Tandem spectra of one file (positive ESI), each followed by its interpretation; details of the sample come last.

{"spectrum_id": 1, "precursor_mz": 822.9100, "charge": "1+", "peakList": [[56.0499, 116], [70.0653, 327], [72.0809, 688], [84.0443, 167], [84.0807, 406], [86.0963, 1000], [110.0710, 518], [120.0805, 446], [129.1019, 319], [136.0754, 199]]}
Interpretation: By mass alone: 136.0754 C8H10NO+, 129.1019 C6H13N2O+, 120.0805 C8H10N+, 110.0710 C5H8N3+, 86.0963 C5H12N+, 84.0807 C5H10N+, 84.0443 C4H6NO+, 72.0809 C4H10N+, 70.0653 C4H8N+, 56.0499 C3H6N+. Formula: undetermined. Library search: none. Observed at 4.9 min.

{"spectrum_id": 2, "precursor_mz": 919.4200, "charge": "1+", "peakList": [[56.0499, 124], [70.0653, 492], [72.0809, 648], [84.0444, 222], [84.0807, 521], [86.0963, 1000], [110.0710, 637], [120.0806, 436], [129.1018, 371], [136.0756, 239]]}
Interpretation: By mass alone: 136.0756 C8H10NO+, 129.1018 C6H13N2O+, 120.0806 C8H10N+, 110.0710 C5H8N3+, 86.0963 C5H12N+, 84.0807 C5H10N+, 84.0444 C4H6NO+, 72.0809 C4H10N+, 70.0653 C4H8N+, 56.0499 C3H6N+. Formula: undetermined. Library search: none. Observed at 5.2 min.

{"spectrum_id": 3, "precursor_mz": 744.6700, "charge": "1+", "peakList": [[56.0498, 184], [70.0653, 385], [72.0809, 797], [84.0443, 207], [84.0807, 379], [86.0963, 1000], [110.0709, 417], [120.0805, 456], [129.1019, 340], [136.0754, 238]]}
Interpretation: By mass alone: 136.0754 C8H10NO+, 129.1019 C6H13N2O+, 120.0805 C8H10N+, 110.0709 C5H8N3+, 86.0963 C5H12N+, 84.0807 C5H10N+, 84.0443 C4H6NO+, 72.0809 C4H10N+, 70.0653 C4H8N+, 56.0498 C3H6N+. Formula: undetermined. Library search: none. Observed at 5.3 min.

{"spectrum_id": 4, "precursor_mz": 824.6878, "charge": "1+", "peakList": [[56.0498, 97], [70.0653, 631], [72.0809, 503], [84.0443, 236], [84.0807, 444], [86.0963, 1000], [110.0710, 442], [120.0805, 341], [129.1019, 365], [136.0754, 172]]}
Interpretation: By mass alone: 136.0754 C8H10NO+, 129.1019 C6H13N2O+, 120.0805 C8H10N+, 110.0710 C5H8N3+, 86.0963 C5H12N+, 84.0807 C5H10N+, 84.0443 C4H6NO+, 72.0809 C4H10N+, 70.0653 C4H8N+, 56.0498 C3H6N+. Formula: undetermined. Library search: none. Observed at 5.0 min.

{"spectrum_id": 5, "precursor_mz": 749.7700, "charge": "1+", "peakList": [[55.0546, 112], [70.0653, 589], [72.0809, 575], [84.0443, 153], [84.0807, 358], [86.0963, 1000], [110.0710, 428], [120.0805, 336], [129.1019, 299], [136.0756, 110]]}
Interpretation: By mass alone: 136.0756 C8H10NO+, 129.1019 C6H13N2O+, 120.0805 C8H10N+, 110.0710 C5H8N3+, 86.0963 C5H12N+, 84.0807 C5H10N+, 84.0443 C4H6NO+, 72.0809 C4H10N+, 70.0653 C4H8N+, 55.0546 C4H7+. Formula: undetermined. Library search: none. Observed at 5.0 min.

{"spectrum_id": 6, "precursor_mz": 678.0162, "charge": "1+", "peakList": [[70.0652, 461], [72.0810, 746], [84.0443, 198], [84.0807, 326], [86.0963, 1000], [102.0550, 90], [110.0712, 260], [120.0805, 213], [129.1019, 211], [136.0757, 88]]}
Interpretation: By mass alone: 136.0757 C8H10NO+, 129.1019 C6H13N2O+, 120.0805 C8H10N+, 110.0712 C5H8N3+, 102.0550 C4H8NO2+, 86.0963 C5H12N+, 84.0807 C5H10N+, 84.0443 C4H6NO+, 72.0810 C4H10N+, 70.0652 C4H8N+. Formula: undetermined. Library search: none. Observed at 5.4 min.

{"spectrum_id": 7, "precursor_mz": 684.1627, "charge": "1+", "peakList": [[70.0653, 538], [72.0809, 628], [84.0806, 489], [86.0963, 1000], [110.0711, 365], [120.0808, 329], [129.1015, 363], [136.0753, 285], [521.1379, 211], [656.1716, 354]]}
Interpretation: By mass alone: 136.0753 C8H10NO+, 120.0808 C8H10N+, 110.0711 C5H8N3+, 86.0963 C5H12N+, 84.0806 C5H10N+, 72.0809 C4H10N+, 70.0653 C4H8N+. Formula: undetermined. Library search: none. Observed at 5.4 min.

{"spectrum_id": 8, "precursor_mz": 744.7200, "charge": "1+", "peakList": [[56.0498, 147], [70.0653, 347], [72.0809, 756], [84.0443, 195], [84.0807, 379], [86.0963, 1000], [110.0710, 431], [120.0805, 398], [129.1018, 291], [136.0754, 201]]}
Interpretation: By mass alone: 136.0754 C8H10NO+, 129.1018 C6H13N2O+, 120.0805 C8H10N+, 110.0710 C5H8N3+, 86.0963 C5H12N+, 84.0807 C5H10N+, 84.0443 C4H6NO+, 72.0809 C4H10N+, 70.0653 C4H8N+, 56.0498 C3H6N+. Formula: undetermined. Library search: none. Observed at 4.9 min.

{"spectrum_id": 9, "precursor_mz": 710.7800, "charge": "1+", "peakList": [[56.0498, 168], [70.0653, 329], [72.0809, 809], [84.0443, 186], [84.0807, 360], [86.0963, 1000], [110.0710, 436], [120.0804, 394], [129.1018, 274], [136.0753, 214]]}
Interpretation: By mass alone: 136.0753 C8H10NO+, 129.1018 C6H13N2O+, 120.0804 C8H10N+, 110.0710 C5H8N3+, 86.0963 C5H12N+, 84.0807 C5H10N+, 84.0443 C4H6NO+, 72.0809 C4H10N+, 70.0653 C4H8N+, 56.0498 C3H6N+. Formula: undetermined. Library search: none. Observed at 4.8 min.

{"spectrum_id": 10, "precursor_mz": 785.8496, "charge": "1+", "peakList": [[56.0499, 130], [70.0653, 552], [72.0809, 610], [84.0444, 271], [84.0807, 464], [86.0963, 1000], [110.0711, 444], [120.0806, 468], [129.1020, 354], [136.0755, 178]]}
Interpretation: By mass alone: 136.0755 C8H10NO+, 129.1020 C6H13N2O+, 120.0806 C8H10N+, 110.0711 C5H8N3+, 86.0963 C5H12N+, 84.0807 C5H10N+, 84.0444 C4H6NO+, 72.0809 C4H10N+, 70.0653 C4H8N+, 56.0499 C3H6N+. Formula: undetermined. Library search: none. Observed at 5.1 min.

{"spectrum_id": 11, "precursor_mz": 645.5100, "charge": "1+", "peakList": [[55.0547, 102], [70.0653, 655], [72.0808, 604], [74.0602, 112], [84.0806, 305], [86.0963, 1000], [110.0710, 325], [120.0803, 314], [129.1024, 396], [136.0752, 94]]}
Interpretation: By mass alone: 136.0752 C8H10NO+, 129.1024 C6H13N2O+, 120.0803 C8H10N+, 110.0710 C5H8N3+, 86.0963 C5H12N+, 84.0806 C5H10N+, 74.0602 C3H8NO+, 72.0808 C4H10N+, 70.0653 C4H8N+, 55.0547 C4H7+. Formula: undetermined. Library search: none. Observed at 5.2 min.

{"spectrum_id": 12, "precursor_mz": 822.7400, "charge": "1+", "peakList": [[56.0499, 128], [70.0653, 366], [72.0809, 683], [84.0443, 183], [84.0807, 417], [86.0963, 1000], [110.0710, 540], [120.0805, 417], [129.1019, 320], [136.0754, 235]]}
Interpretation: By mass alone: 136.0754 C8H10NO+, 129.1019 C6H13N2O+, 120.0805 C8H10N+, 110.0710 C5H8N3+, 86.0963 C5H12N+, 84.0807 C5H10N+, 84.0443 C4H6NO+, 72.0809 C4H10N+, 70.0653 C4H8N+, 56.0499 C3H6N+. Formula: undetermined. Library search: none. Observed at 4.9 min.

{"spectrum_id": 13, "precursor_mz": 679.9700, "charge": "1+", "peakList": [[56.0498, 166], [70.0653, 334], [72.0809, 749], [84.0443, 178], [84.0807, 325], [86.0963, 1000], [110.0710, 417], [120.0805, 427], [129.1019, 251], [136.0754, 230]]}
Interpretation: By mass alone: 136.0754 C8H10NO+, 129.1019 C6H13N2O+, 120.0805 C8H10N+, 110.0710 C5H8N3+, 86.0963 C5H12N+, 84.0807 C5H10N+, 84.0443 C4H6NO+, 72.0809 C4H10N+, 70.0653 C4H8N+, 56.0498 C3H6N+. Formula: undetermined. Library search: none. Observed at 4.9 min.

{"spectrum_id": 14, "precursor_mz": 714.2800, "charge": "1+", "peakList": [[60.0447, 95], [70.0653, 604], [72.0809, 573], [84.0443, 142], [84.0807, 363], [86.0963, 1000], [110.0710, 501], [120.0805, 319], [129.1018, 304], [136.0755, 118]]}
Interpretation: By mass alone: 136.0755 C8H10NO+, 129.1018 C6H13N2O+, 120.0805 C8H10N+, 110.0710 C5H8N3+, 86.0963 C5H12N+, 84.0807 C5H10N+, 84.0443 C4H6NO+, 72.0809 C4H10N+, 70.0653 C4H8N+, 60.0447 C2H6NO+. Formula: undetermined. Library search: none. Observed at 5.0 min.

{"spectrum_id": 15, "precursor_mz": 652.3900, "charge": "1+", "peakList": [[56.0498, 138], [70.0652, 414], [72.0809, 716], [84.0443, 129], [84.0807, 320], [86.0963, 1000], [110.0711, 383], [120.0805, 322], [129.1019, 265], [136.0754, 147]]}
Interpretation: By mass alone: 136.0754 C8H10NO+, 129.1019 C6H13N2O+, 120.0805 C8H10N+, 110.0711 C5H8N3+, 86.0963 C5H12N+, 84.0807 C5H10N+, 84.0443 C4H6NO+, 72.0809 C4H10N+, 70.0652 C4H8N+, 56.0498 C3H6N+. Formula candidates: C32H54N5O9+ (score 0.45, explains 97%). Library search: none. Observed at 5.0 min.

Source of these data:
Sample origin: Mus musculus
MS platform: Q Exactive
Preparation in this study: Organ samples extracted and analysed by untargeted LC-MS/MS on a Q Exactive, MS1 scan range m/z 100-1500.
Sample metadata: sex: female
Study: ABX 3D Mouse Plates 22-28
MassIVE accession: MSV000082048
